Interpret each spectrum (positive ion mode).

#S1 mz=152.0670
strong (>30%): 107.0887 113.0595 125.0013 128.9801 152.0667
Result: Best ion formula, uncertain: C6H11NNaO2+. This ion alone may not settle the call. Much of the strong signal is not assigned to this ion. Retention time: 53 s.

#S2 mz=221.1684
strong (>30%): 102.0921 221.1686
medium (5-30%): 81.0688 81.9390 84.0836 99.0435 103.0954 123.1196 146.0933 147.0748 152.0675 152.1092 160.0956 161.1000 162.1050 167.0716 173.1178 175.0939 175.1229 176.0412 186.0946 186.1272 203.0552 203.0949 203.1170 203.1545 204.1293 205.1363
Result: No confident match or formula. Retention time: 126 s.

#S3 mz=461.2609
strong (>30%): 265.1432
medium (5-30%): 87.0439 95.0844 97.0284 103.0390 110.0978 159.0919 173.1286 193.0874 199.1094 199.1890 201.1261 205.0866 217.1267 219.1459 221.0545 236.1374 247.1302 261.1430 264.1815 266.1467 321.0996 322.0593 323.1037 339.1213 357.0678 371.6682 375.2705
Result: Small ions: 110.0978 C7H12N+, 87.0439 C4H7O2+. Retention time: 152 s.

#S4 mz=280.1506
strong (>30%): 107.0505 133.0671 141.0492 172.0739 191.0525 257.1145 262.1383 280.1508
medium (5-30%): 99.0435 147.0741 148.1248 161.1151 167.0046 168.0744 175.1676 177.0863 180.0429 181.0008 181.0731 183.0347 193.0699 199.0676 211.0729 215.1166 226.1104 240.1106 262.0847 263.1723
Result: Best ion formula, uncertain: C13H23NNaO4+. This ion alone may not settle the call. Retention time: 208 s.

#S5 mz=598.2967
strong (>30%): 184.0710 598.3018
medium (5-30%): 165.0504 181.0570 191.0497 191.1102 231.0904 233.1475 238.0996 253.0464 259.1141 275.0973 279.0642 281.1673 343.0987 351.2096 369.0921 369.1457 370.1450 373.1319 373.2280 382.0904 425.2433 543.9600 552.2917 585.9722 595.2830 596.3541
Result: Formula candidates: C28H44N3O11+ (score 0.21, explains 76%). Precursor loses CH2O2 to 552.2917. Retention time: 221 s.

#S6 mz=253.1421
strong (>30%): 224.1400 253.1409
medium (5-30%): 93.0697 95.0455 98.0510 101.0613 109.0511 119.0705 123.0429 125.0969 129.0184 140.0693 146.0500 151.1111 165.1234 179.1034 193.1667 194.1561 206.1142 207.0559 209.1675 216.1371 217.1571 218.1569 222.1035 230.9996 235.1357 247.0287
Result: Unknown. Retention time: 230 s.

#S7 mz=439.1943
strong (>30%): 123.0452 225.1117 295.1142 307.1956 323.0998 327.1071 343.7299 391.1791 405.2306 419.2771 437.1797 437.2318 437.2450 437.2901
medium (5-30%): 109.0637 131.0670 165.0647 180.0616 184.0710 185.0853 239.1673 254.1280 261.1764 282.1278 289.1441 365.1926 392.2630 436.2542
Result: Precursor loses C2H2O3 to 365.1926. Retention time: 231 s.

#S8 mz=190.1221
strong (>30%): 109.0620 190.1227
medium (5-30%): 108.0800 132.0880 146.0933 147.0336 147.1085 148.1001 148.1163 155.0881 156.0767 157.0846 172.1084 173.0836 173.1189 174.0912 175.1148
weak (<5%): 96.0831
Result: Best ion formula, uncertain: C12H16NO+. The call may need more than this one scan. Retention time: 263 s.

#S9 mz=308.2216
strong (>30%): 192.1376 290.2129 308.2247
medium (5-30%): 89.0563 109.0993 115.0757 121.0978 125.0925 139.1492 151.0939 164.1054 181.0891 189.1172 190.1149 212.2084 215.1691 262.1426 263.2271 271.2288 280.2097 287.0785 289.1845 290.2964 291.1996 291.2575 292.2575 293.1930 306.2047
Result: Best ion formula, uncertain: C18H30NO3+. Retention time: 341 s.

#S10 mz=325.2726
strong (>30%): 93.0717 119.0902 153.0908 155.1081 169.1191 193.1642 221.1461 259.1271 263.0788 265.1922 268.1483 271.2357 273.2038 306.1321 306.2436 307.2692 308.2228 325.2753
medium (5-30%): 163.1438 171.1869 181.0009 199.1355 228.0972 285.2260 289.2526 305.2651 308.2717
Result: Precursor loses HF to 305.2651, 2 H2O to 289.2526. Small ions: 93.0717 C7H9+. Retention time: 350 s.

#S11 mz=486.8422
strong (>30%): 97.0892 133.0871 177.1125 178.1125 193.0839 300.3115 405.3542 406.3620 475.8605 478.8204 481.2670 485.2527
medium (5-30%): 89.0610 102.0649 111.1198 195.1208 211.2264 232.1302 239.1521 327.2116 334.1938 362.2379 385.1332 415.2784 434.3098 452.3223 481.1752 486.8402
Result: Small ions: 89.0610 C4H9O2+. Possible markers: 89.0610 (polyethylene glycol unit). Retention time: 448 s.

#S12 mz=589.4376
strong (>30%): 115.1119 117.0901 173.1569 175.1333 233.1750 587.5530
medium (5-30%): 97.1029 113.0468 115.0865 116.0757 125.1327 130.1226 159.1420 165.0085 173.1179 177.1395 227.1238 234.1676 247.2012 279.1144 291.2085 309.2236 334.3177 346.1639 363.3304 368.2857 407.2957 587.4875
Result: Small ions: 125.1327 C9H17+, 115.0865 C5H11N2O+, 97.1029 C7H13+. Retention time: 521 s.

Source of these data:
Organism or sample type: Homo sapiens
Mass spectrometer: maXis
Study design: Healthy volunteers wore silver-threaded (X-Static) and non-silver T-shirts in alternating phases over about 11 weeks. Skin swabs from armpits, chest and back, plus shirt swabs, were profiled by LC-MS/MS to see how silver clothing changes skin chemistry and microbiome.
This injection: clinical group: healthy; method: reverse phase C18, positive ESI, Maxis Impact II; time: Week 9; material: skin swab, armpit
Title: Lululemon clothes study
